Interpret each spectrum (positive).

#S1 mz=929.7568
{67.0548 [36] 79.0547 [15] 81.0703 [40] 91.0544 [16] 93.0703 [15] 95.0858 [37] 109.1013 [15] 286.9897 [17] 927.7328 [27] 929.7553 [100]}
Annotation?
Ion formula probably C59H102NaO6+. Confidence 0.56. Observed at 5.2 min.
Peaks: 929.7553: precursor | 109.1013: C8H13+ | 95.0858: C7H11+ | 93.0703: C7H9+ | 91.0544: C7H7+ | 81.0703: C6H9+ | 79.0547: C6H7+ | 67.0548: C5H7+

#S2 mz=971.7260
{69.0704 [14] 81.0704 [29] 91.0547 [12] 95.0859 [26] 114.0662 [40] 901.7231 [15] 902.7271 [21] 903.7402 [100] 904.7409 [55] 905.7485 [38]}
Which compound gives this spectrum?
Low-mass fragments fit 114.0662 C4H8N3O+, 95.0859 C7H11+, 91.0547 C7H7+, 81.0704 C6H9+, 69.0704 C5H9+. No confident formula. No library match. Observed at 5.2 min.

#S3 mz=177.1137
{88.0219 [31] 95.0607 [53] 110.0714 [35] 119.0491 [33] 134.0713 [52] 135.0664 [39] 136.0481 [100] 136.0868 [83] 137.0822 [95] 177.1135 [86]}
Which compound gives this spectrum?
Ion formula C9H13N4+; adduct and structure open. Confidence 0.99. Observed at 5.2 min.
Peaks: 177.1135: precursor | 137.0822: C6H9N4+ (loss of C3H4) | 136.0868: C7H10N3+ (loss of C2H3N) | 135.0664: C6H7N4+ (loss of C3H6) | 134.0713: C7H8N3+ (loss of C2H5N) | 110.0714: C5H8N3+ (loss of C4H5N) | 95.0607: C5H7N2+ (loss of C4H6N2)

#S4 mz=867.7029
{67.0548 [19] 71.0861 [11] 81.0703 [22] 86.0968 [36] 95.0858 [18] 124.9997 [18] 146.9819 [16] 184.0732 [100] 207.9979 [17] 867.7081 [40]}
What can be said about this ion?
Low-mass fragments fit 95.0858 C7H11+, 86.0968 C5H12N+, 81.0703 C6H9+, 71.0861 C5H11+, 67.0548 C5H7+. No confident formula. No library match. Observed at 5.3 min.

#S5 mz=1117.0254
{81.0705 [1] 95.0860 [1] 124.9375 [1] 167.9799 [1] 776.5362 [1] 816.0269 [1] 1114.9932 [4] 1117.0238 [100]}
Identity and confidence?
Low-mass fragments fit 95.0860 C7H11+, 81.0705 C6H9+. No confident formula. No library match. Observed at 5.3 min.

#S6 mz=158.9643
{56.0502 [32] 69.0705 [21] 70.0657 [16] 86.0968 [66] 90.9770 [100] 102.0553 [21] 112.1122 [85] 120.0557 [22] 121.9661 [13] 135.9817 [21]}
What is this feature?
No confident formula. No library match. Observed at 5.3 min.

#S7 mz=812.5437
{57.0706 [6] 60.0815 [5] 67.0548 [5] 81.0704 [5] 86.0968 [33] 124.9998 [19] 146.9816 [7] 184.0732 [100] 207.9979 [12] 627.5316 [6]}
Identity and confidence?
Likely formula C44H78NO10P ([M+H]+, ion C44H79NO10P+). Likely class: Glycerophospholipids. Confidence 0.71. Observed at 5.3 min.
Peaks: 184.0732: C5H15NO4P+ | 124.9998: C2H6O4P+ | 86.0968: C5H12N+ | 81.0704: C6H9+ | 67.0548: C5H7+ | 60.0815: C3H10N+ | 57.0706: C4H9+

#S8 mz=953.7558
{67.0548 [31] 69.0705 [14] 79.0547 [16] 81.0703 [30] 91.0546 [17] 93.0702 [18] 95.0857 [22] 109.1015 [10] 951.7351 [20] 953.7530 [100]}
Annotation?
Low-mass fragments fit 109.1015 C8H13+, 95.0857 C7H11+, 93.0702 C7H9+, 91.0546 C7H7+, 81.0703 C6H9+, 79.0547 C6H7+, 69.0705 C5H9+, 67.0548 C5H7+. No confident formula. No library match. Observed at 5.4 min.

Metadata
Instrument: Q Exactive Plus
Sample: method: C8 reverse phase, positive mode ddMS2, Q Exactive Plus; run type: blank
Study: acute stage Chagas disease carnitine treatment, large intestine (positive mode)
